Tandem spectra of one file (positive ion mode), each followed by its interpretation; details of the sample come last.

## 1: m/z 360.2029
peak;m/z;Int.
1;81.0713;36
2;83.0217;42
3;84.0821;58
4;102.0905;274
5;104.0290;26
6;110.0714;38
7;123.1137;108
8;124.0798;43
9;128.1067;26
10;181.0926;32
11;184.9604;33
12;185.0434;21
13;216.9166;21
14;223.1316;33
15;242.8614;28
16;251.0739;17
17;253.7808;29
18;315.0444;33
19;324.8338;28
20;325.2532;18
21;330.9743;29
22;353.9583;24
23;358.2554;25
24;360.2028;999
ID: Low-mass fragments fit 128.1067 C7H14NO+, 110.0714 C5H8N3+. No confident formula. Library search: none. Elutes at 1.2 min.

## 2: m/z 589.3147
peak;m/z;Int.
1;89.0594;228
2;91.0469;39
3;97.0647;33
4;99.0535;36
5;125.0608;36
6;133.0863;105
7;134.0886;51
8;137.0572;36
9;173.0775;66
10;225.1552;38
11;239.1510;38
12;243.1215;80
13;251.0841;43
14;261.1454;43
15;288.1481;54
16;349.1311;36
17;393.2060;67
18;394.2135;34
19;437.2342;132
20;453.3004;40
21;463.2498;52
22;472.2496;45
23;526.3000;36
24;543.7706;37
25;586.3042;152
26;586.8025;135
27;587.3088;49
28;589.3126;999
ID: Low-mass fragments fit 97.0647 C6H9O+, 89.0594 C4H9O2+. Often a marker: 89.0594 (polyethylene glycol unit); isomers are possible. No confident formula. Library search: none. Elutes at 2.7 min.

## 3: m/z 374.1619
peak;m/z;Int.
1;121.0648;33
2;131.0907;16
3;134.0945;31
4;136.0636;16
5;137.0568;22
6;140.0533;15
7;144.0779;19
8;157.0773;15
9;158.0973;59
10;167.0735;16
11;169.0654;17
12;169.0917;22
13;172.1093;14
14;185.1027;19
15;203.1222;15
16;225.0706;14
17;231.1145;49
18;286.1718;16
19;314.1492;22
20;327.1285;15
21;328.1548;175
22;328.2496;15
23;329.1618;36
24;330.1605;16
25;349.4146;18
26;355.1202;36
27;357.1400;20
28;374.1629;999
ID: Losses from the precursor: CH2O2 to 328.1548. Low-mass fragments fit 121.0648 C8H9O+. No confident formula. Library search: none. Elutes at 2.8 min.

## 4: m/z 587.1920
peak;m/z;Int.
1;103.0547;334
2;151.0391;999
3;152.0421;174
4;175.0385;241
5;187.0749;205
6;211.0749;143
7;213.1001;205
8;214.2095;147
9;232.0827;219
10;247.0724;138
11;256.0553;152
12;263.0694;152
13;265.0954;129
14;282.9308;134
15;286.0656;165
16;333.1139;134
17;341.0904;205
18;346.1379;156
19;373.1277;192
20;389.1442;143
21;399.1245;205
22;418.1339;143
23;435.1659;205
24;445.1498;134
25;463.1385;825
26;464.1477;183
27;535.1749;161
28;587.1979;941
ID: Formula candidates: C30H31F3N2O5P+ (score 0.08, explains 96%). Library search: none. Elutes at 3.1 min.

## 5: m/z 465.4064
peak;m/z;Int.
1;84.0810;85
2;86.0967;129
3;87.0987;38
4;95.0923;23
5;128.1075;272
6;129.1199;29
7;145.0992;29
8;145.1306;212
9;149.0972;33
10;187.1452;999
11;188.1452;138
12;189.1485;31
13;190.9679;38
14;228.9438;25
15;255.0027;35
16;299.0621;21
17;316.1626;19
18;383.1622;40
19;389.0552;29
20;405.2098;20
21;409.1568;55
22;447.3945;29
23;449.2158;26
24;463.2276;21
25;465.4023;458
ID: Low-mass fragments fit 86.0967 C5H12N+, 84.0810 C5H10N+. No confident formula. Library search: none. Elutes at 4.7 min.

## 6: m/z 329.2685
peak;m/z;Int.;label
1;81.0694;718;C6H9+
2;83.0859;235;C6H11+
3;91.0519;125;
4;93.0679;67;
5;95.0850;999;C7H11+
6;98.1045;119;
7;98.9840;67;
8;101.0609;61;
9;107.0847;136;C8H11+
10;108.0874;58;
11;109.1005;224;C8H13+
12;110.1036;151;
13;111.0808;73;C7H11O+
14;119.0849;58;C9H11+
15;121.1012;203;C9H13+
16;123.1176;87;
17;124.1190;64;
18;125.1254;70;
19;135.1176;168;
20;149.0594;61;
21;149.1388;70;
22;157.1592;78;C10H21O+
23;163.1498;64;
24;165.1689;75;
25;181.1205;93;
26;233.2148;84;
27;240.2688;61;
28;251.2331;70;
ID: Ion formula probably C19H37O4+. This spectrum alone may not be enough to confirm it. (p = 0.82). Elutes at 5.5 min.

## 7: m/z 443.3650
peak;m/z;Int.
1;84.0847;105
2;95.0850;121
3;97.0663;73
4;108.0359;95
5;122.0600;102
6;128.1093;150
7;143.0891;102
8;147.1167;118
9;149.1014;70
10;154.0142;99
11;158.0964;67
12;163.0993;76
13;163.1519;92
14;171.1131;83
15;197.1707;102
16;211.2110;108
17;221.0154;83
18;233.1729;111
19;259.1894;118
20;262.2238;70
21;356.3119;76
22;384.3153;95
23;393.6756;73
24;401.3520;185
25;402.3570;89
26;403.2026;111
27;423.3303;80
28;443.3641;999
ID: Low-mass fragments fit 158.0964 C11H12N+, 147.1167 C11H15+, 122.0600 C7H8NO+, 95.0850 C7H11+. No confident formula. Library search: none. Elutes at 5.9 min.

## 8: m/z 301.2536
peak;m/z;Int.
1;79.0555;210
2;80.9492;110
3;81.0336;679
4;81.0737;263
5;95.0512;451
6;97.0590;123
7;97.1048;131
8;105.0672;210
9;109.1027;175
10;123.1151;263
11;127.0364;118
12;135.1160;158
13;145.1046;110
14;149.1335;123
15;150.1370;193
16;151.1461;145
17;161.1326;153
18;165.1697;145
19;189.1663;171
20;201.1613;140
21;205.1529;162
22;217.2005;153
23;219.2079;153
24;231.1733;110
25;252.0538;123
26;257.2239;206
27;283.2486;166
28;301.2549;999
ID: Low-mass fragments fit 161.1326 C12H17+, 81.0336 C5H5O+. No confident formula. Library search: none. Elutes at 6.2 min.
